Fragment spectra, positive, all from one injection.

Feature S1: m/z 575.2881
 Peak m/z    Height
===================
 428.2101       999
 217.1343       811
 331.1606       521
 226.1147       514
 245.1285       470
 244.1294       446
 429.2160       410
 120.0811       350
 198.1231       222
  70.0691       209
Tentatively NC(=O)CCC(NC(=O)C1CCCN1C(=O)C1CCCN1C(=O)C(N)Cc1ccccc1)C(=O)NC(CO)C(=O)O or a related isomer (C27H38N6O8, [M+H]+). A better scan would help confirm this. (p = 0.63). Eluted at 113 s.
Chance of each structure for C27H38N6O8 [M+H]+: NC(=O)CCC(NC(=O)C1CCCN1C(=O)C1CCCN1C(=O)C(N)Cc1ccccc1)C(=O)NC(CO)C(=O)O, p=0.63; something else, p=0.37
Assigned peaks: 245.1285 = C14H17N2O2+; 244.1294 = C10H18N3O4+; 226.1147 = C5H16N5O5+; 217.1343 = C13H17N2O+; 198.1231 = C9H16N3O2+; 120.0811 = C8H10N+

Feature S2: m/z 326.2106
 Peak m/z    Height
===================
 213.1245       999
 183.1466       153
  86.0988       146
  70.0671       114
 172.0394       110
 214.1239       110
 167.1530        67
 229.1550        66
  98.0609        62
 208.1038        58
Tentatively Ile-Pro-Pro, CCC(C)C(N)C(=O)N1CCCC1C(=O)N1CCCC1C(=O)O or a related isomer (C16H27N3O4, [M+H]+). Class: Polypeptides. (p = 0.50). Eluted at 115 s.
Chance of each structure for C16H27N3O4 [M+H]+: Ile-Pro-Pro, CCC(C)C(N)C(=O)N1CCCC1C(=O)N1CCCC1C(=O)O, p=0.31; Leu-Pro-Pro, CC(C)CC(N)C(=O)N1CCCC1C(=O)N1CCCC1C(=O)O, p=0.26; something else, p=0.43
Assigned peaks: 229.1550 = C11H21N2O3+; 214.1239 = C14H16NO+; 213.1245 = C10H17N2O3+; 172.0394 = C10H6NO2+; 167.1530 = C10H19N2+; 98.0609 = C5H8NO+

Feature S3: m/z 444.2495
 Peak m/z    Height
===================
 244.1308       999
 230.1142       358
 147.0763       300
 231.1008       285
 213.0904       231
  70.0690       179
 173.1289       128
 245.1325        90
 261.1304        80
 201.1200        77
C19H34N5O7+; most likely C19H33N5O7 as [M+H]+. No structure assigned. A better scan would help confirm this. (p = 0.80). Eluted at 115 s.
Chance of each structure for C19H33N5O7 [M+H]+: CC(C)C(NC(=O)C(N)C(C)O)C(=O)N1CCCC1C(=O)NC(CCC(N)=O)C(=O)O (in silico), p=0.06; CCC(C)C(NC(=O)C(N)CO)C(=O)N1CCCC1C(=O)NC(CCC(N)=O)C(=O)O (in silico), p=0.04; something else, p=0.90
Assigned peaks: 261.1304 = C12H21O6+; 231.1008 = C14H15O3+; 230.1142 = C9H16N3O4+; 213.0904 = C14H13O2+; 173.1289 = C8H17N2O2+; 147.0763 = C5H11N2O3+

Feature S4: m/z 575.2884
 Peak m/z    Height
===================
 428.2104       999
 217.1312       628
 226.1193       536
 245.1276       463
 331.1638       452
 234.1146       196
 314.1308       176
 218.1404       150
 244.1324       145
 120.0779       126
Tentatively NC(=O)CCC(NC(=O)C1CCCN1C(=O)C1CCCN1C(=O)C(N)Cc1ccccc1)C(=O)NC(CO)C(=O)O or a related isomer (C27H38N6O8, [M+H]+). Class: Polypeptides. A better scan would help confirm this. (p = 0.66). Eluted at 116 s.
Chance of each structure for C27H38N6O8 [M+H]+: NC(=O)CCC(NC(=O)C1CCCN1C(=O)C1CCCN1C(=O)C(N)Cc1ccccc1)C(=O)NC(CO)C(=O)O, p=0.66; something else, p=0.34
Assigned peaks: 245.1276 = C14H17N2O2+; 244.1324 = C15H18NO2+; 226.1193 = C10H16N3O3+

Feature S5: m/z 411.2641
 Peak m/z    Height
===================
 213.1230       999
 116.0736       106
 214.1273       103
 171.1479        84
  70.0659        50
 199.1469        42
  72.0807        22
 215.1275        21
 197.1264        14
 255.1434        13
[M+H]+ of C20H34N4O5; probably CC(C)C(N)C(=O)NC(C(=O)N1CCCC1C(=O)N1CCCC1C(=O)O)C(C)C or a near isomer. (p = 0.78). Eluted at 117 s.
Chance of each structure for C20H34N4O5 [M+H]+: CC(C)C(N)C(=O)NC(C(=O)N1CCCC1C(=O)N1CCCC1C(=O)O)C(C)C, p=0.78; something else, p=0.22
Assigned peaks: 213.1230 = C10H17N2O3+; 199.1469 = C15H19+; 171.1479 = C9H19N2O+; 70.0659 = C4H8N+

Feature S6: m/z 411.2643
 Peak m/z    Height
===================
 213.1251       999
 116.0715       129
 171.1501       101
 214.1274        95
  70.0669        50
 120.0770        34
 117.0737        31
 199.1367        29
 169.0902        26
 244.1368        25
Tentatively CC(C)C(N)C(=O)NC(C(=O)N1CCCC1C(=O)N1CCCC1C(=O)O)C(C)C or a related isomer (C20H34N4O5, [M+H]+). Class: Polypeptides. (p = 0.62). Eluted at 119 s.
Chance of each structure for C20H34N4O5 [M+H]+: CC(C)C(N)C(=O)NC(C(=O)N1CCCC1C(=O)N1CCCC1C(=O)O)C(C)C, p=0.62; something else, p=0.38
Assigned peaks: 171.1501 = C9H19N2O+; 116.0715 = C5H10NO2+; 70.0669 = C4H8N+

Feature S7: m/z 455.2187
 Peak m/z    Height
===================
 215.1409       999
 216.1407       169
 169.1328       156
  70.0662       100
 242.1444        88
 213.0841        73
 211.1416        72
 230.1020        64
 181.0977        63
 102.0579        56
C20H31N4O8+; most likely C20H30N4O8 as [M+H]+. No structure assigned. A better scan would help confirm this. (p = 0.80). Eluted at 120 s.
Chance of each structure for C20H30N4O8 [M+H]+: CC(C)C(NC(=O)C1CCCN1C(=O)C(CCC(=O)O)NC(=O)C1CCC(=O)N1)C(=O)O (in silico), p=0.13; something else, p=0.87
Assigned peaks: 230.1020 = C10H16NO5+; 216.1407 = C14H18NO+; 213.0841 = C4H13N4O6+; 181.0977 = C9H13N2O2+; 169.1328 = C9H17N2O+; 70.0662 = C4H8N+

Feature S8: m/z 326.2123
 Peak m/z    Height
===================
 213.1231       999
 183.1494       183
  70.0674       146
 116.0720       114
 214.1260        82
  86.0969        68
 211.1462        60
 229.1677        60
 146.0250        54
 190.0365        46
Tentative composition C21H28NO2+. A better scan would help confirm this. Much of the strong signal is not assigned to this ion. Eluted at 121 s.

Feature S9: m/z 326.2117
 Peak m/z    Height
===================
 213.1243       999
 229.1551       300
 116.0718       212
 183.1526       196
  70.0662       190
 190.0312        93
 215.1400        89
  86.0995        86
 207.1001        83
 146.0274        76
C16H28N3O4+; most likely C16H27N3O4 as [M+H]+. No structure assigned. A better scan would help confirm this. (p = 0.73). Eluted at 124 s.
Chance of each structure for C16H27N3O4 [M+H]+: Ile-Pro-Pro, CCC(C)C(N)C(=O)N1CCCC1C(=O)N1CCCC1C(=O)O, p=0.22; Leu-Pro-Pro, CC(C)CC(N)C(=O)N1CCCC1C(=O)N1CCCC1C(=O)O, p=0.21; something else, p=0.57
Assigned peaks: 229.1551 = C11H21N2O3+; 215.1400 = C10H19N2O3+; 213.1243 = C10H17N2O3+; 116.0718 = C5H10NO2+; 70.0662 = C4H8N+

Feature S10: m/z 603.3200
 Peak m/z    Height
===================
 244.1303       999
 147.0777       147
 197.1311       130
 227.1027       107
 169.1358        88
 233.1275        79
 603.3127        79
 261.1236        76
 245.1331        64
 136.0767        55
[M+H]+ of C29H42N6O8; probably CC(C)C(N)C(=O)N1CCCC1C(=O)NC(Cc1ccc(O)cc1)C(=O)N1CCCC1C(=O)NC(CCC(N)=O)C(=O)O or a near isomer. (p = 0.76). Eluted at 124 s.
Chance of each structure for C29H42N6O8 [M+H]+: CC(C)C(N)C(=O)N1CCCC1C(=O)NC(Cc1ccc(O)cc1)C(=O)N1CCCC1C(=O)NC(CCC(N)=O)C(=O)O, p=0.76; something else, p=0.24
Assigned peaks: 603.3127 = C29H43N6O8+ precursor; 261.1236 = C14H17N2O3+; 233.1275 = C13H17N2O2+; 197.1311 = C15H17+; 147.0777 = C5H11N2O3+; 136.0767 = C8H10NO+

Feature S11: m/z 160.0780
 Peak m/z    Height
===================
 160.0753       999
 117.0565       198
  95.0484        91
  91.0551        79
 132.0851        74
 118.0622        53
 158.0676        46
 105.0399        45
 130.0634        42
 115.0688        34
Tentative composition C10H10NO+. A better scan would help confirm this. (p = 0.70). Eluted at 124 s.
Chance of each structure for C10H9NO [M+H]+: Hydroxymethylquinoline, Cc1cc(O)c2ccccc2n1, p=0.24; 1-methyl-2-quinolinone, Cn1c(=O)ccc2ccccc21, p=0.07; Echinopsine, Cn1ccc(=O)c2ccccc21, p=0.05; something else, p=0.64
Assigned peaks: 160.0753 = C10H10NO+ precursor; 130.0634 = C9H8N+; 95.0484 = C6H7O+; 91.0551 = C7H7+

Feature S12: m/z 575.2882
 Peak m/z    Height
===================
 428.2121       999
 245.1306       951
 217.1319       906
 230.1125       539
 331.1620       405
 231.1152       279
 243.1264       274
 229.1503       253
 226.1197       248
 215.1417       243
Tentatively NC(=O)CCC(NC(=O)C1CCCN1C(=O)C1CCCN1C(=O)C(N)Cc1ccccc1)C(=O)NC(CO)C(=O)O or a related isomer (C27H38N6O8, [M+H]+). A better scan would help confirm this. (p = 0.69). Eluted at 124 s.
Chance of each structure for C27H38N6O8 [M+H]+: NC(=O)CCC(NC(=O)C1CCCN1C(=O)C1CCCN1C(=O)C(N)Cc1ccccc1)C(=O)NC(CO)C(=O)O, p=0.69; something else, p=0.31
Assigned peaks: 243.1264 = C13H15N4O+; 230.1125 = C9H16N3O4+; 226.1197 = C10H16N3O3+; 215.1417 = C15H19O+

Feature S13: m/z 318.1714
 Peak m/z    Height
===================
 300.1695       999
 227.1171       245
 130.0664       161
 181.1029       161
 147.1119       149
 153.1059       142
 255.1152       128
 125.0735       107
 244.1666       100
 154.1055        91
Tentative composition C18H24NO4+. A better scan would help confirm this. Much of the strong signal is not assigned to this ion. Eluted at 125 s.

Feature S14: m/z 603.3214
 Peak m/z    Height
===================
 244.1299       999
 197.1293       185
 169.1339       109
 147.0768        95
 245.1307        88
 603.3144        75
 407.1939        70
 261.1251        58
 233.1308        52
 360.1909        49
[M+H]+ of C29H42N6O8; probably CC(C)C(N)C(=O)N1CCCC1C(=O)NC(Cc1ccc(O)cc1)C(=O)N1CCCC1C(=O)NC(CCC(N)=O)C(=O)O or a near isomer. Class: Polypeptides. (p = 0.78). Eluted at 126 s.
Chance of each structure for C29H42N6O8 [M+H]+: CC(C)C(N)C(=O)N1CCCC1C(=O)NC(Cc1ccc(O)cc1)C(=O)N1CCCC1C(=O)NC(CCC(N)=O)C(=O)O, p=0.78; something else, p=0.22
Assigned peaks: 603.3144 = C29H43N6O8+ precursor; 244.1299 = C10H18N3O4+; 197.1293 = C10H17N2O2+; 169.1339 = C9H17N2O+; 147.0768 = C5H11N2O3+

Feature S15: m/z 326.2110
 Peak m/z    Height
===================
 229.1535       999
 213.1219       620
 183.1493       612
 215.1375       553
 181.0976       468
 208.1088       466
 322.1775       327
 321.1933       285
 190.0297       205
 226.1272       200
Tentative composition C16H28N3O4+. A better scan would help confirm this. (p = 0.69). Eluted at 126 s.
Chance of each structure for C16H27N3O4 [M+H]+: Ile-Pro-Pro, CCC(C)C(N)C(=O)N1CCCC1C(=O)N1CCCC1C(=O)O, p=0.24; Leu-Pro-Pro, CC(C)CC(N)C(=O)N1CCCC1C(=O)N1CCCC1C(=O)O, p=0.19; something else, p=0.57
Assigned peaks: 229.1535 = C11H21N2O3+; 215.1375 = C10H19N2O3+; 213.1219 = C10H17N2O3+; 208.1088 = C10H14N3O2+; 183.1493 = C10H19N2O+; 181.0976 = C9H13N2O2+

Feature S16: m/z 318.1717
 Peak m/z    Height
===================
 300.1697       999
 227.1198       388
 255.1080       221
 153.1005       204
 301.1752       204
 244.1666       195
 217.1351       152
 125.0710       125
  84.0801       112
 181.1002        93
Tentative composition C18H24NO4+. A better scan would help confirm this. Much of the strong signal is not assigned to this ion. Eluted at 128 s.

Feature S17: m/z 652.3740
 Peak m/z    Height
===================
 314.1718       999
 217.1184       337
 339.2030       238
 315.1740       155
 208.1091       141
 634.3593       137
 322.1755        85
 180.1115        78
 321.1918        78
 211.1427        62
C30H50N7O9+; most likely C30H49N7O9 as [M+H]+. No structure assigned. (p = 0.90). Eluted at 128 s.
Chance of each structure for C30H49N7O9 [M+H]+: CC(C)CC(NC(=O)C1CCCN1C(=O)C(N)CCC(N)=O)C(=O)N1CCCC1C(=O)N1CCCC1C(=O)NC(C(=O)O)C(C)O (in silico), p=0.13; something else, p=0.87
Assigned peaks: 634.3593 = C30H48N7O8+; 208.1091 = C10H14N3O2+

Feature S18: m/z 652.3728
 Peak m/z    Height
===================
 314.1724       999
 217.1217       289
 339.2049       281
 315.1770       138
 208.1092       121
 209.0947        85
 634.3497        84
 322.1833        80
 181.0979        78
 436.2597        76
C30H50N7O9+; most likely C30H49N7O9 as [M+H]+. No structure assigned. (p = 0.88). Eluted at 130 s.
Chance of each structure for C30H49N7O9 [M+H]+: CC(C)CC(NC(=O)C1CCCN1C(=O)C(N)CCC(N)=O)C(=O)N1CCCC1C(=O)N1CCCC1C(=O)NC(C(=O)O)C(C)O (in silico), p=0.13; something else, p=0.87
Assigned peaks: 634.3497 = C30H48N7O8+; 208.1092 = C10H14N3O2+; 181.0979 = C9H13N2O2+

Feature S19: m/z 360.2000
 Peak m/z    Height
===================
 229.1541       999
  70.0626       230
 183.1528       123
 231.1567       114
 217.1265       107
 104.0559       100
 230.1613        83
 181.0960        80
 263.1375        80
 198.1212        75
Tentative composition C16H30N3O4S+. A better scan would help confirm this. (p = 0.66). Eluted at 130 s.
Chance of each structure for C16H29N3O4S [M+H]+: Met-Pro-Ile, CCC(C)C(NC(=O)C1CCCN1C(=O)C(N)CCSC)C(=O)O, p=0.25; Met-Pro-Leu, CSCCC(N)C(=O)N1CCCC1C(=O)NC(CC(C)C)C(=O)O, p=0.07; CSCCC(N)C(=O)N1CCC(C(=O)NC(C(=O)O)C(C)C)CC1, p=0.03; something else, p=0.65
Assigned peaks: 263.1375 = C14H19N2O3+; 229.1541 = C11H21N2O3+; 217.1265 = C11H21O2S+; 181.0960 = C9H13N2O2+

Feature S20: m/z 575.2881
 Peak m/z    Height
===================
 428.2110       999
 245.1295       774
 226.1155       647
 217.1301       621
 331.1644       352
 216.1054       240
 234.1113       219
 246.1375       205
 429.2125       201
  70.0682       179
Tentatively NC(=O)CCC(NC(=O)C1CCCN1C(=O)C1CCCN1C(=O)C(N)Cc1ccccc1)C(=O)NC(CO)C(=O)O or a related isomer (C27H38N6O8, [M+H]+). Class: Polypeptides. A better scan would help confirm this. (p = 0.63). Eluted at 131 s.
Chance of each structure for C27H38N6O8 [M+H]+: NC(=O)CCC(NC(=O)C1CCCN1C(=O)C1CCCN1C(=O)C(N)Cc1ccccc1)C(=O)NC(CO)C(=O)O, p=0.63; something else, p=0.37
Assigned peaks: 246.1375 = C12H16N5O+; 234.1113 = C13H16NO3+; 226.1155 = C5H16N5O5+; 217.1301 = C8H17N4O3+

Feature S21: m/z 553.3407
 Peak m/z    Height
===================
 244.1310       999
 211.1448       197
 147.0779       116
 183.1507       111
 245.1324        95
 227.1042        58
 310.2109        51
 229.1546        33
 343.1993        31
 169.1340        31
Tentatively CC(C)CC(N)C(=O)N1CCCC1C(=O)NC(C(=O)N1CCCC1C(=O)NC(CCC(N)=O)C(=O)O)C(C)C or a related isomer (C26H44N6O7, [M+H]+). (p = 0.54). Eluted at 132 s.
Chance of each structure for C26H44N6O7 [M+H]+: CC(C)CC(N)C(=O)N1CCCC1C(=O)NC(C(=O)N1CCCC1C(=O)NC(CCC(N)=O)C(=O)O)C(C)C, p=0.54; CCC(C)C(N)C(=O)N1CCCC1C(=O)NC(C(=O)N1CCCC1C(=O)NC(CCC(N)=O)C(=O)O)C(C)C (in silico), p=0.07; something else, p=0.39
Assigned peaks: 211.1448 = C11H19N2O2+; 183.1507 = C10H19N2O+; 147.0779 = C5H11N2O3+

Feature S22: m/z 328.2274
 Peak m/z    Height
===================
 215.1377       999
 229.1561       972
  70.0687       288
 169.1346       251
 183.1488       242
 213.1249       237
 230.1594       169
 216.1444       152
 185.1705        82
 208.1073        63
Tentative composition C16H30N3O4+. A better scan would help confirm this. (p = 0.73). Eluted at 132 s.
Chance of each structure for C16H29N3O4 [M+H]+: Diprotin B, CC(C)CC(NC(=O)C1CCCN1C(=O)C(N)C(C)C)C(=O)O, p=0.13; CCC(C)C(NC(=O)C1CCCN1C(=O)C(N)C(C)C)C(=O)O, p=0.12; Ile-Pro-Val, CCC(C)C(N)C(=O)N1CCCC1C(=O)NC(C(=O)O)C(C)C, p=0.06; something else, p=0.69
Assigned peaks: 229.1561 = C11H21N2O3+; 215.1377 = C10H19N2O3+; 183.1488 = C10H19N2O+; 169.1346 = C9H17N2O+

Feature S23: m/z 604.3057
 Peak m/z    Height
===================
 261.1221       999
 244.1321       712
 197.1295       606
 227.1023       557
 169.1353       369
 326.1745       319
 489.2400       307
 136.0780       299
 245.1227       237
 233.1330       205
[M+H]+ of C29H41N5O9; probably beta-casochemotide-1, CC(C)C(NC(=O)C1CCCN1C(=O)C(N)Cc1ccc(O)cc1)C(=O)NC(CCC(=O)O)C(=O)N1CCCC1C(=O)O or a near isomer. Class: Polypeptides. (p = 0.72). Eluted at 133 s.
Chance of each structure for C29H41N5O9 [M+H]+: beta-casochemotide-1, CC(C)C(NC(=O)C1CCCN1C(=O)C(N)Cc1ccc(O)cc1)C(=O)NC(CCC(=O)O)C(=O)N1CCCC1C(=O)O, p=0.72; something else, p=0.28
Assigned peaks: 489.2400 = C24H33N4O7+; 245.1227 = C9H17N4O4+; 244.1321 = C15H18NO2+; 233.1330 = C18H17+; 227.1023 = C10H15N2O4+; 197.1295 = C10H17N2O2+; 169.1353 = C9H17N2O+

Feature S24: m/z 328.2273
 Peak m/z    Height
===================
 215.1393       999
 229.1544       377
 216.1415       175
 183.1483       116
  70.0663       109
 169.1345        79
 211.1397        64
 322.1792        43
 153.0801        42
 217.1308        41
Tentative composition C16H30N3O4+. A better scan would help confirm this. (p = 0.84). Eluted at 134 s.
Chance of each structure for C16H29N3O4 [M+H]+: CCC(C)C(NC(=O)C1CCCN1C(=O)C(N)C(C)C)C(=O)O, p=0.10; Ile-Pro-Val, CCC(C)C(N)C(=O)N1CCCC1C(=O)NC(C(=O)O)C(C)C, p=0.09; Diprotin B, CC(C)CC(NC(=O)C1CCCN1C(=O)C(N)C(C)C)C(=O)O, p=0.08; something else, p=0.73
Assigned peaks: 229.1544 = C11H21N2O3+; 215.1393 = C10H19N2O3+; 183.1483 = C10H19N2O+; 169.1345 = C9H17N2O+; 70.0663 = C4H8N+

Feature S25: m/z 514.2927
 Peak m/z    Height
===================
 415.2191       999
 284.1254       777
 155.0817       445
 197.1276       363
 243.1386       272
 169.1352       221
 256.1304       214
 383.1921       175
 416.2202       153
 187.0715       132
C23H40N5O8+; most likely C23H39N5O8 as [M+H]+. No structure assigned. A better scan would help confirm this. (p = 0.90). Eluted at 134 s.
Assigned peaks: 415.2191 = C18H31N4O7+; 284.1254 = C12H18N3O5+; 243.1386 = C16H19O2+; 197.1276 = C10H17N2O2+; 187.0715 = C7H11N2O4+; 169.1352 = C9H17N2O+; 155.0817 = C7H11N2O2+

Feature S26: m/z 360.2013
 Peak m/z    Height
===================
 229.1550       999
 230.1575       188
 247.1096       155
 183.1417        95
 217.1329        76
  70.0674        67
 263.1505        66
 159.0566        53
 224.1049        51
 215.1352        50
Tentative composition C17H30NO7+. This spectrum alone may not be enough to confirm it. Much of the strong signal is not assigned to this ion. Eluted at 135 s.

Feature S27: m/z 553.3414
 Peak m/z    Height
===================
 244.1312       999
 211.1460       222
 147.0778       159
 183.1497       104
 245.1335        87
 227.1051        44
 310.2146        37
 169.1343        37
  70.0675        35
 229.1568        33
Tentatively CC(C)CC(N)C(=O)N1CCCC1C(=O)NC(C(=O)N1CCCC1C(=O)NC(CCC(N)=O)C(=O)O)C(C)C or a related isomer (C26H44N6O7, [M+H]+). (p = 0.54). Eluted at 136 s.
Chance of each structure for C26H44N6O7 [M+H]+: CC(C)CC(N)C(=O)N1CCCC1C(=O)NC(C(=O)N1CCCC1C(=O)NC(CCC(N)=O)C(=O)O)C(C)C, p=0.54; CCC(C)C(N)C(=O)N1CCCC1C(=O)NC(C(=O)N1CCCC1C(=O)NC(CCC(N)=O)C(=O)O)C(C)C (in silico), p=0.07; something else, p=0.39
Assigned peaks: 183.1497 = C10H19N2O+; 147.0778 = C5H11N2O3+

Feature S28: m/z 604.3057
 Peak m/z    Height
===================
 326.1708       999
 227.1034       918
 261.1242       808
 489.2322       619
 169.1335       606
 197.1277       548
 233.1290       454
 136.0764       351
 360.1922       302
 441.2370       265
[M+H]+ of C29H41N5O9; probably beta-casochemotide-1, CC(C)C(NC(=O)C1CCCN1C(=O)C(N)Cc1ccc(O)cc1)C(=O)NC(CCC(=O)O)C(=O)N1CCCC1C(=O)O or a near isomer. (p = 0.74). Eluted at 136 s.
Chance of each structure for C29H41N5O9 [M+H]+: beta-casochemotide-1, CC(C)C(NC(=O)C1CCCN1C(=O)C(N)Cc1ccc(O)cc1)C(=O)NC(CCC(=O)O)C(=O)N1CCCC1C(=O)O, p=0.74; something else, p=0.26
Assigned peaks: 489.2322 = C24H33N4O7+; 233.1290 = C13H17N2O2+; 227.1034 = C10H15N2O4+; 197.1277 = C10H17N2O2+; 169.1335 = C9H17N2O+; 136.0764 = C8H10NO+

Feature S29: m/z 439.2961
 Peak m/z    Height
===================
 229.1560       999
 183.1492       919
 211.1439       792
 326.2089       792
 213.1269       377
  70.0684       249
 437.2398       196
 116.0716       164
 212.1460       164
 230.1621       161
C22H39N4O5+; most likely C22H38N4O5 as [M+H]+. No structure assigned. A better scan would help confirm this. (p = 0.89). Eluted at 137 s.
Chance of each structure for C22H38N4O5 [M+H]+: CCC(C)C(N)C(=O)N1CCCC1C(=O)NC(CC(C)C)C(=O)N1CCCC1C(=O)O (in silico), p=0.06; CC(C)CC(N)C(=O)N1CCCC1C(=O)NC(CC(C)C)C(=O)N1CCCC1C(=O)O (in silico), p=0.05; CCC(C)C(NC(=O)C1CCCN1C(=O)C(N)CC(C)C)C(=O)N1CCCC1C(=O)O (in silico), p=0.03; something else, p=0.86
Assigned peaks: 213.1269 = C15H17O+; 211.1439 = C11H19N2O2+; 183.1492 = C10H19N2O+; 116.0716 = C5H10NO2+

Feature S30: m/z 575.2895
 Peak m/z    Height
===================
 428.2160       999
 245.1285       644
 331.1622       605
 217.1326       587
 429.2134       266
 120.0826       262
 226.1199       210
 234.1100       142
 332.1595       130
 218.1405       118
[M+H]+ of C27H38N6O8; probably NC(=O)CCC(NC(=O)C1CCCN1C(=O)C1CCCN1C(=O)C(N)Cc1ccccc1)C(=O)NC(CO)C(=O)O or a near isomer. (p = 0.75). Eluted at 138 s.
Chance of each structure for C27H38N6O8 [M+H]+: NC(=O)CCC(NC(=O)C1CCCN1C(=O)C1CCCN1C(=O)C(N)Cc1ccccc1)C(=O)NC(CO)C(=O)O, p=0.75; something else, p=0.25
Assigned peaks: 245.1285 = C14H17N2O2+; 217.1326 = C13H17N2O+; 120.0826 = C8H10N+

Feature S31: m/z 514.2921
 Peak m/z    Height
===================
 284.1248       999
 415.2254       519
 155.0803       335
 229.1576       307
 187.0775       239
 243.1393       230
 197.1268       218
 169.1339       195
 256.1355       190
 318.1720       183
C23H40N5O8+; most likely C23H39N5O8 as [M+H]+. No structure assigned. A better scan would help confirm this. (p = 0.89). Eluted at 138 s.
Assigned peaks: 318.1720 = C18H24NO4+; 284.1248 = C12H18N3O5+; 256.1355 = C16H18NO2+; 243.1393 = C16H19O2+; 229.1576 = C16H21O+; 187.0775 = C12H11O2+; 169.1339 = C9H17N2O+; 155.0803 = C7H11N2O2+

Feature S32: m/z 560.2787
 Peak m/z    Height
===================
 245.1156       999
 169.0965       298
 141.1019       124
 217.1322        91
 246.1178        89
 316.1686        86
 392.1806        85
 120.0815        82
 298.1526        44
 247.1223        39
[M+H]+ of C27H37N5O8; probably CC(N)C(=O)N1CCCC1C(=O)NC(Cc1ccccc1)C(=O)N1CCCC1C(=O)NC(CCC(=O)O)C(=O)O or a near isomer. (p = 0.77). Eluted at 140 s.
Chance of each structure for C27H37N5O8 [M+H]+: CC(N)C(=O)N1CCCC1C(=O)NC(Cc1ccccc1)C(=O)N1CCCC1C(=O)NC(CCC(=O)O)C(=O)O, p=0.77; something else, p=0.23
Assigned peaks: 217.1322 = C13H17N2O+; 169.0965 = C8H13N2O2+; 141.1019 = C7H13N2O+; 120.0815 = C8H10N+

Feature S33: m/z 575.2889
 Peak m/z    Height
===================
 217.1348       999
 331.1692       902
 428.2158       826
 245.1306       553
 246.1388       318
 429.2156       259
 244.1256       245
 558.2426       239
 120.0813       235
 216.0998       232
[M+H]+ of C27H38N6O8; probably NC(=O)CCC(NC(=O)C1CCCN1C(=O)C1CCCN1C(=O)C(N)Cc1ccccc1)C(=O)NC(CO)C(=O)O or a near isomer. A better scan would help confirm this. (p = 0.71). Eluted at 141 s.
Chance of each structure for C27H38N6O8 [M+H]+: NC(=O)CCC(NC(=O)C1CCCN1C(=O)C1CCCN1C(=O)C(N)Cc1ccccc1)C(=O)NC(CO)C(=O)O, p=0.71; something else, p=0.29
Assigned peaks: 429.2156 = C22H29N4O5+; 244.1256 = C5H18N5O6+; 217.1348 = C13H17N2O+; 120.0813 = C8H10N+

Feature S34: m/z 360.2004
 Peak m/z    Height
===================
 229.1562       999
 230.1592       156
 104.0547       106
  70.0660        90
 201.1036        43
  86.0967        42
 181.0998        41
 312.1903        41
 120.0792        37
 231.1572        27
Tentative composition C24H26NO2+. May be an in-source fragment. (p = 0.53). Eluted at 142 s.
Assigned peaks: 229.1562 = C16H21O+; 181.0998 = C14H13+; 86.0967 = C5H12N+; 70.0660 = C4H8N+

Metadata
Sample origin: Pseudomonas aeruginosa
Instrument: microTOF LC
Genotype: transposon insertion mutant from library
Extract: ethyl acetate/methanol
Strain: PA14
Title: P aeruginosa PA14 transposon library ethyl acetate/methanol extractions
Keywords: proteomics
Accession: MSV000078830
